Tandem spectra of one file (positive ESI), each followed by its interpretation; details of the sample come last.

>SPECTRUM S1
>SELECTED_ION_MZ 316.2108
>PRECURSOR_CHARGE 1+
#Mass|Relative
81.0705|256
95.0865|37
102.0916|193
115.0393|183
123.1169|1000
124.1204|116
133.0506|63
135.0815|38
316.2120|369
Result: C16H30NO5+; most likely C16H29NO5 as [M+H]+. No structure assigned. Likely class: Fatty Acyls. Elutes at 162 s.
Candidates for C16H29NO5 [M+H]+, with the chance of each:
COC(=O)CCC(=O)OC1CC(C)(C)N(CCO)C(C)(C)C1 (in silico), p=0.16
COC(=O)CCC(=O)OCCN1C(C)(C)CC(O)CC1(C)C, p=0.06
none of these, p=0.78
Peaks:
316.2120 = precursor
133.0506 = C5H9O4+ (loss of C11H21NO)
115.0393 = C5H7O3+
102.0916 = C5H12NO+
81.0705 = C6H9+

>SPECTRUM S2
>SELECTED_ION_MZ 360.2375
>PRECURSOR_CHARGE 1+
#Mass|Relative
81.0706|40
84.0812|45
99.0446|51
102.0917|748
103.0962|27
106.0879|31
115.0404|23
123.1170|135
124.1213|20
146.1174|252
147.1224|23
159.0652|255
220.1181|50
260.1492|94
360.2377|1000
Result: C18H34NO6+; most likely C18H33NO6 as [M+H]+. No structure assigned. A better scan would help confirm this. Elutes at 122 s.
Candidates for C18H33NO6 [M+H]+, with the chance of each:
COC(=O)CCC(=O)OCCOCCN1C(C)(C)CC(O)CC1(C)C (in silico), p=0.10
COC(=O)CCC(=O)OC1CC(C)(C)N(OCC(C)(C)O)C(C)(C)C1, p=0.06
none of these, p=0.84
Peaks:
360.2377 = precursor
260.1492 = C12H22NO5+ (loss of C6H12O)
220.1181 = C9H18NO5+ (loss of C9H16O)
159.0652 = C7H11O4+
146.1174 = C7H16NO2+
102.0917 = C5H12NO+
99.0446 = C5H7O2+
84.0812 = C5H10N+
81.0706 = C6H9+

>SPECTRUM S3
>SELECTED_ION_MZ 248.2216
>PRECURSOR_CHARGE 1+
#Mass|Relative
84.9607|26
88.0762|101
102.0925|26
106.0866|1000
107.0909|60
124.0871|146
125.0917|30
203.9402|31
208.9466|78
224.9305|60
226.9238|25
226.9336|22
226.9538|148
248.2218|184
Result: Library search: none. Formula candidates: C13H30NO3+ (score 0.15, explains 31%). Small ions: 106.0866 C4H12NO2+, 88.0762 C4H10NO+. Elutes at 118 s.

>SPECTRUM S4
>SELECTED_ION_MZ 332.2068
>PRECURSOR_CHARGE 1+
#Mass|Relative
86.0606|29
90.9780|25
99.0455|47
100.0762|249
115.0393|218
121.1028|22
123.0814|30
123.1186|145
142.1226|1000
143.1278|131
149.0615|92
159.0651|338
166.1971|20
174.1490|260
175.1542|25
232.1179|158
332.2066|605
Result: Best ion formula, uncertain: C16H30NO6+. Elutes at 180 s.
Peaks:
332.2066 = precursor
232.1179 = C10H18NO5+ (loss of C6H12O)
174.1490 = C9H20NO2+ (loss of C7H10O4)
159.0651 = C7H11O4+ (loss of C9H19NO2)
142.1226 = C8H16NO+ (loss of C8H14O5)
115.0393 = C5H7O3+
100.0762 = C5H10NO+

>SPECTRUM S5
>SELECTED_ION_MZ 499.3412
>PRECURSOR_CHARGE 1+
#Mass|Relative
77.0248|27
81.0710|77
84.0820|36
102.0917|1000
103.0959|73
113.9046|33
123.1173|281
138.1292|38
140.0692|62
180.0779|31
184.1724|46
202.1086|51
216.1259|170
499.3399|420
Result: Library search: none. No formula scored well. Small ions: 102.0917 C5H12NO+. Elutes at 222 s.

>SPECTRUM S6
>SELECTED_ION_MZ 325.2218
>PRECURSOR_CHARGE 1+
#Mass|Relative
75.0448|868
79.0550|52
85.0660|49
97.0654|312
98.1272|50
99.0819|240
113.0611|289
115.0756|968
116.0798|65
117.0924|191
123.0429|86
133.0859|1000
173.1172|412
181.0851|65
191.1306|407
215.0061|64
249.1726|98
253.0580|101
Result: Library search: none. Formula candidates: C15H33O7+ (score 0.69, explains 48%). The first would be C15H32O7 as [M+H]+. If C15H33O7+: main product ions: 173.1172 C9H17O3+, 133.0859 C6H13O3+, 115.0756 C6H11O2+, 97.0654 C6H9O+, 79.0550 C6H7+, 75.0448 C3H7O2+. Elutes at 143 s.

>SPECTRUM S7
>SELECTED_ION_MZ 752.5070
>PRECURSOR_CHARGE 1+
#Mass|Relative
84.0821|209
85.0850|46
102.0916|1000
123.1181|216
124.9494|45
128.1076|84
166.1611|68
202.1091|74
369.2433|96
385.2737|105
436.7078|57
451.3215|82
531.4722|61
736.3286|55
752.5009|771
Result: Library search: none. No formula scored well. Small ions: 128.1076 C7H14NO+, 102.0916 C5H12NO+. Elutes at 180 s.

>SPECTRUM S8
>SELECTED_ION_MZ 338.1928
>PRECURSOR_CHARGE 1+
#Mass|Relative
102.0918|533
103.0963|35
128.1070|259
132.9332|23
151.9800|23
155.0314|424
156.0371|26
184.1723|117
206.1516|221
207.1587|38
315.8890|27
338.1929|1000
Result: Best ion formula, uncertain: C16H29NNaO5+. Elutes at 106 s.
Candidates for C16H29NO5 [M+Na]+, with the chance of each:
COC(=O)CCC(=O)OC1CC(C)(C)N(CCO)C(C)(C)C1 (in silico), p=0.12
none of these, p=0.88
Peaks:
338.1929 = precursor
207.1587 = C10H23O4+ (loss of C6H6NNaO)
206.1516 = C11H21NNaO+ (loss of C5H8O4)
155.0314 = C5H8NaO4+ (loss of C11H21NO)
128.1070 = C7H14NO+
102.0918 = C5H12NO+

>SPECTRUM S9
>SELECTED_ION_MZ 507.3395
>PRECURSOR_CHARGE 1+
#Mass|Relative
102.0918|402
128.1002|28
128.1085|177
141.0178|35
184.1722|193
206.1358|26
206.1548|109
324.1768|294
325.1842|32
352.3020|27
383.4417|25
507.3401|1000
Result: The ion is C26H48N2NaO6+. This ion alone may not settle the call. Elutes at 92 s.

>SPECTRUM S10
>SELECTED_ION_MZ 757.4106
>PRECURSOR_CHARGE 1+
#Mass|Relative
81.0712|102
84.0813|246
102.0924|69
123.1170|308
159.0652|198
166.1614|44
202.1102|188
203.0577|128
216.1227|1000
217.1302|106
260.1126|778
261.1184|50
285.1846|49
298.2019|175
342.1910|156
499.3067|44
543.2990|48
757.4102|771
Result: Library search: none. No formula scored well. Small ions: 84.0813 C5H10N+. Commonly read as 84.0813 (lysine or pipecolate immonium), though other structures fit. Elutes at 151 s.

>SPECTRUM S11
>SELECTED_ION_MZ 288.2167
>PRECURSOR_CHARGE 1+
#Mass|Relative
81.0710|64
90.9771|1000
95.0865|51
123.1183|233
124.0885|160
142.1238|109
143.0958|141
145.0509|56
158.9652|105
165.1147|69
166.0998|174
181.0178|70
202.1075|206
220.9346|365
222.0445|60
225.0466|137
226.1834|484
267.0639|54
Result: Best ion formula, uncertain: C15H30NO4+. Much of the strong signal is not assigned to this ion. Elutes at 223 s.

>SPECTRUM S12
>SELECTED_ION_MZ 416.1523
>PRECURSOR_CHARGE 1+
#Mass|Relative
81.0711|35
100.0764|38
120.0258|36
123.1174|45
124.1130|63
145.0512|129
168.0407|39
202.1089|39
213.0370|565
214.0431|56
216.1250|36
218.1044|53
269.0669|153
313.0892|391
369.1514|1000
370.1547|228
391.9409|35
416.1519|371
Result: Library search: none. No formula scored well. Small ions: 145.0512 C7H5N4+, 124.1130 C8H14N+. Elutes at 211 s.

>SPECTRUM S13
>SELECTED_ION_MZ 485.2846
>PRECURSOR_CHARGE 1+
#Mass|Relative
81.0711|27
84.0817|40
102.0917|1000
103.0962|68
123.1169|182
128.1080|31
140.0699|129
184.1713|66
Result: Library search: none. No formula scored well. Small ions: 102.0917 C5H12NO+. Elutes at 194 s.

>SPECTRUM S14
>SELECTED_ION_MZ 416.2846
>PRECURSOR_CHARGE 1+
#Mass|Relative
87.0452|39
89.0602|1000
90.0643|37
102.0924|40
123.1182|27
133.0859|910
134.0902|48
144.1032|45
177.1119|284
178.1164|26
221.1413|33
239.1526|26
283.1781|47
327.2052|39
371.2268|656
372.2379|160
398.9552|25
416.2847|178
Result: C18H42NO9+; most likely C18H38O9 as [M+NH4]+. No structure assigned. Likely class: Organooxygen compounds. Elutes at 121 s.
Candidates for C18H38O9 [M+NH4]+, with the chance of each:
3,6,9,12,15,18,21,24-octaoxahexacosan-1-ol, CCOCCOCCOCCOCCOCCOCCOCCOCCO, p=0.41
none of these, p=0.59
Peaks:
416.2847 = precursor
371.2268 = C16H35O9+ (loss of C2H7N)
177.1119 = C8H17O4+
133.0859 = C6H13O3+
89.0602 = C4H9O2+

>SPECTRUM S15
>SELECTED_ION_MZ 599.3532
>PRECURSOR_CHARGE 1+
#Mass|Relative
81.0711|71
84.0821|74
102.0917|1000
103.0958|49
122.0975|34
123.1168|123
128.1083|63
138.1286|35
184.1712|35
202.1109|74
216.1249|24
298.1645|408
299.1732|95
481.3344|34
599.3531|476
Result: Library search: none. No formula scored well. Small ions: 102.0917 C5H12NO+. Elutes at 176 s.

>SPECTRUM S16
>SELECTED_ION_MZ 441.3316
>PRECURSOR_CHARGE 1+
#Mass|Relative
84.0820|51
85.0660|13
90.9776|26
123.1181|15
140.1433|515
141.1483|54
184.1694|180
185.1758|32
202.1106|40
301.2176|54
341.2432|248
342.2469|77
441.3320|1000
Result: C24H45N2O5+; most likely C24H44N2O5 as [M+H]+. No structure assigned. Likely class: Piperidines. A better scan would help confirm this. Elutes at 85 s.
Candidates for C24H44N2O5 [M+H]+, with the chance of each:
CC1(C)CC(OC(=O)CCC(=O)OC2CC(C)(C)N(CCO)C(C)(C)C2)CC(C)(C)N1 (in silico), p=0.11
none of these, p=0.89
Peaks:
441.3320 = precursor
341.2432 = C18H33N2O4+ (loss of C6H12O)
184.1694 = C11H22NO+
140.1433 = C9H18N+

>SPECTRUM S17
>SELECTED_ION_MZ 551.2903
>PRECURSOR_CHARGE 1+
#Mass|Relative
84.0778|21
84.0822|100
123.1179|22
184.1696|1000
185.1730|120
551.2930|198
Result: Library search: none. Formula candidates: C35H39N2O4+ (score 0.15, explains 40%). Elutes at 232 s.

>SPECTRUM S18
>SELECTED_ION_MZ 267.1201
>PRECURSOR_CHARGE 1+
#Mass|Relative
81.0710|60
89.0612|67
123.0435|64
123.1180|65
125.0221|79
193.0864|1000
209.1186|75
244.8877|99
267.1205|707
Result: C12H20NaO5+; most likely C12H20O5 as [M+Na]+. No structure assigned. A better scan would help confirm this. Elutes at 163 s.
Peaks:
267.1205 = precursor
209.1186 = C12H17O3+ (loss of H3NaO2)
193.0864 = C11H13O3+ (loss of CH7NaO2)
125.0221 = C4H6NaO3+ (loss of C8H14O2)
123.0435 = C7H7O2+ (loss of C5H13NaO3)
81.0710 = C6H9+ (loss of C6H11NaO5)

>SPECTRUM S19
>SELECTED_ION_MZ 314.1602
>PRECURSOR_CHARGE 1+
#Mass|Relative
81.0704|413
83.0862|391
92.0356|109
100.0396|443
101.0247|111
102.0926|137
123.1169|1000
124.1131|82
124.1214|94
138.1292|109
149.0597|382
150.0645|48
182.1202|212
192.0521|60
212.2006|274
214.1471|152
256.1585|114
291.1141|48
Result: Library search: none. Formula candidates: C15H24NO6+ (score 0.39, explains 43%). Losses from the precursor: C6H8O6 to 138.1292. Small ions: 100.0396 C4H6NO2+, 83.0862 C6H11+, 81.0704 C6H9+. Elutes at 217 s.

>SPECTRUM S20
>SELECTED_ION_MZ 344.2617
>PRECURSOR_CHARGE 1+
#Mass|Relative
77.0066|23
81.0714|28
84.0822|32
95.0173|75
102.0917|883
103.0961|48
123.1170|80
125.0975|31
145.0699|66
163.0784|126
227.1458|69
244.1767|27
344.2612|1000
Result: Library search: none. Formula candidates: C19H38NO2S+ (score 0.08, explains 38%). Small ions: 102.0917 C5H12NO+. Elutes at 197 s.

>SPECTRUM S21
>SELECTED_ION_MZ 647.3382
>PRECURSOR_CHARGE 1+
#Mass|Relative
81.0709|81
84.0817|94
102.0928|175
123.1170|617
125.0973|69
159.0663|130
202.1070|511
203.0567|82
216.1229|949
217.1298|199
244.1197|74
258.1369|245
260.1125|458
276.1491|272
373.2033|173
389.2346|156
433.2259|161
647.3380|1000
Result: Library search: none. No formula scored well. Elutes at 199 s.

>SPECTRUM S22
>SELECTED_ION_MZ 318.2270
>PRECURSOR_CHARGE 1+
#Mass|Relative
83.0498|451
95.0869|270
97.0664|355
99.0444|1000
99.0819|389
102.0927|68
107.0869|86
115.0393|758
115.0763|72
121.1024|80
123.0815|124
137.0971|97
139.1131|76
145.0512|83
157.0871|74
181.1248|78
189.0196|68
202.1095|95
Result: The ion is C16H32NO5+. Likely class: Carboxylic acids and derivatives. A better scan would help confirm this. Elutes at 193 s.
Peaks:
157.0871 = C8H13O3+ (loss of C8H19NO2)
137.0971 = C9H13O+ (loss of C7H19NO4)
123.0815 = C8H11O+ (loss of C8H21NO4)
121.1024 = C9H13+ (loss of C7H19NO5)
115.0763 = C6H11O2+
115.0393 = C5H7O3+
99.0444 = C5H7O2+
83.0498 = C5H7O+

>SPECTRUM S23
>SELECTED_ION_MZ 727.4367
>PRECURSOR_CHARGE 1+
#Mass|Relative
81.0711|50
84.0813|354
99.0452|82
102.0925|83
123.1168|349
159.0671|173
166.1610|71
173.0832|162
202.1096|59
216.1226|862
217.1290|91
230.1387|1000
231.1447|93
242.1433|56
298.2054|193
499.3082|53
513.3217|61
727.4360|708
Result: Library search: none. No formula scored well. Small ions: 159.0671 C8H7N4+, 84.0813 C5H10N+. Commonly read as 84.0813 (lysine or pipecolate immonium), though other structures fit. Elutes at 178 s.

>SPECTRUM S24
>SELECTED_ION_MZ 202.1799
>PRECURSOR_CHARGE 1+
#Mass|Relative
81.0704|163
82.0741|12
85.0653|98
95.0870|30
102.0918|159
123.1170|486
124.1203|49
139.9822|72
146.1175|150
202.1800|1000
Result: Likely 4-Hydroxy-1-(2-hydroxyethyl)-2,2,6,6-tetramethylpiperidine, CC1(C)CC(O)CC(C)(C)N1CCO (C11H23NO2, [M+H]+). Elutes at 98 s.
Candidates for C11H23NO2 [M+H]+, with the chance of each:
4-Hydroxy-1-(2-hydroxyethyl)-2,2,6,6-tetramethylpiperidine, CC1(C)CC(O)CC(C)(C)N1CCO, p=0.79
1-(1-hydroxyethyl)-2,2,6,6-tetramethylpiperidin-4-ol, CC(O)N1C(C)(C)CC(O)CC1(C)C, p=0.05
none of these, p=0.16
Peaks:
202.1800 = precursor
146.1175 = C7H16NO2+ (loss of C4H8)
102.0918 = C5H12NO+ (loss of C6H12O)
85.0653 = C5H9O+ (loss of C6H15NO)
81.0704 = C6H9+ (loss of C5H15NO2)

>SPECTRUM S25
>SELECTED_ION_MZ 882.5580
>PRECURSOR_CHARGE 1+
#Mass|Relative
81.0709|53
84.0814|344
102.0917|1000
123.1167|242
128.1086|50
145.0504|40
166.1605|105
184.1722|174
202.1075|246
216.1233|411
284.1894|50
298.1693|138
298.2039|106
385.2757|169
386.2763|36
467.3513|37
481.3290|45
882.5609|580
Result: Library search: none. No formula scored well. Small ions: 102.0917 C5H12NO+, 84.0814 C5H10N+. Commonly read as 84.0814 (lysine or pipecolate immonium), though other structures fit. Elutes at 179 s.

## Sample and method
Sample origin: Homo sapiens
Acquired on: Q Exactive
Preparation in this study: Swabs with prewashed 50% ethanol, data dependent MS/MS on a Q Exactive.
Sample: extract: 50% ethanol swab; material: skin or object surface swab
Title: MS Group 4 Person 4.1 through 4.4
